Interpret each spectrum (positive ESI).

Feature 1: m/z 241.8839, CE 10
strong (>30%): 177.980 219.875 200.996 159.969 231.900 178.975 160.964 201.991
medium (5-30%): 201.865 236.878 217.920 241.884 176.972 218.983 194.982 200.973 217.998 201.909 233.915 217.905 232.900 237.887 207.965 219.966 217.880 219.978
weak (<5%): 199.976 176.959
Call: Likely inorganic or metal-containing ion.

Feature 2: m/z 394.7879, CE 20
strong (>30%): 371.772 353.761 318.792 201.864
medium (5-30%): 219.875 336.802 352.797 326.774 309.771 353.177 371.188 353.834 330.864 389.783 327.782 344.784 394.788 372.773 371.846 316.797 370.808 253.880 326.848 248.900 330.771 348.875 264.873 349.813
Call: Likely inorganic or metal-containing ion.

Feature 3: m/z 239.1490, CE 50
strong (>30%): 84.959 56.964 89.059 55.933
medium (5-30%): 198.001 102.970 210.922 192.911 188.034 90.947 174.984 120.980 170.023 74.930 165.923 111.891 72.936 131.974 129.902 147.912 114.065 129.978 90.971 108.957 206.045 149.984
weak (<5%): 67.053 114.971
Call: Best ion formula, uncertain: C10H23O6+. Some main peaks are unassigned, so the spectrum may be mixed.

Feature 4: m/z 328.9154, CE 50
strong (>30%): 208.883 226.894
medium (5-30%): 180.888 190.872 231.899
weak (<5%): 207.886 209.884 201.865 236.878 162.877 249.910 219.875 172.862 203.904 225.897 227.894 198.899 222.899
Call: Likely inorganic or metal-containing ion.

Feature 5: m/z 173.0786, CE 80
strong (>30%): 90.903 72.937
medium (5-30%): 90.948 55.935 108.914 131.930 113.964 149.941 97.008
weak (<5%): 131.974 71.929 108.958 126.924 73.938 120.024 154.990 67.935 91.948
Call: Likely inorganic or metal-containing ion. This scan alone may not settle the call.

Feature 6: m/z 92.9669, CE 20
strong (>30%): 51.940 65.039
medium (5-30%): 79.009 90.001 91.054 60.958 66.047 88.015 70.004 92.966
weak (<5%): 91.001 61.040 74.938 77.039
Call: Likely inorganic or metal-containing ion. This scan alone may not settle the call.

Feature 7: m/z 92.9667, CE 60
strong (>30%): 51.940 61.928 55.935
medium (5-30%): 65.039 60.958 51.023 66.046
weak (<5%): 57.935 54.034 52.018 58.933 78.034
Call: Likely inorganic or metal-containing ion.

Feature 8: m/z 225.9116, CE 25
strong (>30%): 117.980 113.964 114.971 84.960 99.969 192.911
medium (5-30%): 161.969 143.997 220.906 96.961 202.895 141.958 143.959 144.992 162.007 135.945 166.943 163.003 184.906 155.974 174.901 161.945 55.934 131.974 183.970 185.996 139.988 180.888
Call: Likely inorganic or metal-containing ion.

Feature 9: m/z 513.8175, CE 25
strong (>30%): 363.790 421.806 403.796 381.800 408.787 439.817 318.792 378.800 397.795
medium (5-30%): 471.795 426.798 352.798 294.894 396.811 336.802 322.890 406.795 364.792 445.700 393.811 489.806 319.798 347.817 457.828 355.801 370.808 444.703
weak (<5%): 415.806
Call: Likely inorganic or metal-containing ion.

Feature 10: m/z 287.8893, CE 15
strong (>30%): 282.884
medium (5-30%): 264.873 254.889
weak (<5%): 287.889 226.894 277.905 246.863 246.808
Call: Likely inorganic or metal-containing ion.

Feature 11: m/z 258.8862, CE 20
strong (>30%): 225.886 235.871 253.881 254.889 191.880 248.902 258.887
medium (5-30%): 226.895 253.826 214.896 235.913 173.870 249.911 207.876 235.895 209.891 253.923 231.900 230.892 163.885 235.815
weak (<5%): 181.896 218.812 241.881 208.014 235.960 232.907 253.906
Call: Likely inorganic or metal-containing ion.

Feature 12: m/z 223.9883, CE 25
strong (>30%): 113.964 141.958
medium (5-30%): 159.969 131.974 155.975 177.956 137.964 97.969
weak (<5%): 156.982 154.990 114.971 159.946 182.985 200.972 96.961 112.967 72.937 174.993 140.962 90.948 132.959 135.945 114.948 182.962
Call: Likely inorganic or metal-containing ion.

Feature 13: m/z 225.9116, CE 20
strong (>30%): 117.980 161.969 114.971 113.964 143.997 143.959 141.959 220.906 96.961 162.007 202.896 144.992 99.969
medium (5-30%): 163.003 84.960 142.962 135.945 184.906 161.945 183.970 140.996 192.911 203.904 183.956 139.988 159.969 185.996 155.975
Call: Likely inorganic or metal-containing ion.

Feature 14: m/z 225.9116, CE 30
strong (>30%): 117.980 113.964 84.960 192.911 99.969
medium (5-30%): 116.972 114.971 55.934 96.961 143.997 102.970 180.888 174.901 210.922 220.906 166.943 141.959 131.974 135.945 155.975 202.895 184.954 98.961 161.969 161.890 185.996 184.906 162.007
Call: Likely inorganic or metal-containing ion.

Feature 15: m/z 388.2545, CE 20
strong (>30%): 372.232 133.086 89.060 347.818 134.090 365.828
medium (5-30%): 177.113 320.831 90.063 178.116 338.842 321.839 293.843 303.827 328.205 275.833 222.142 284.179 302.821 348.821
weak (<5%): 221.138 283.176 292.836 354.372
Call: Best ion formula, uncertain: C16H38NO9+. This scan alone may not settle the call. Some main peaks are unassigned, so the spectrum may be mixed.

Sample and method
Study organism: Homo sapiens
Dataset: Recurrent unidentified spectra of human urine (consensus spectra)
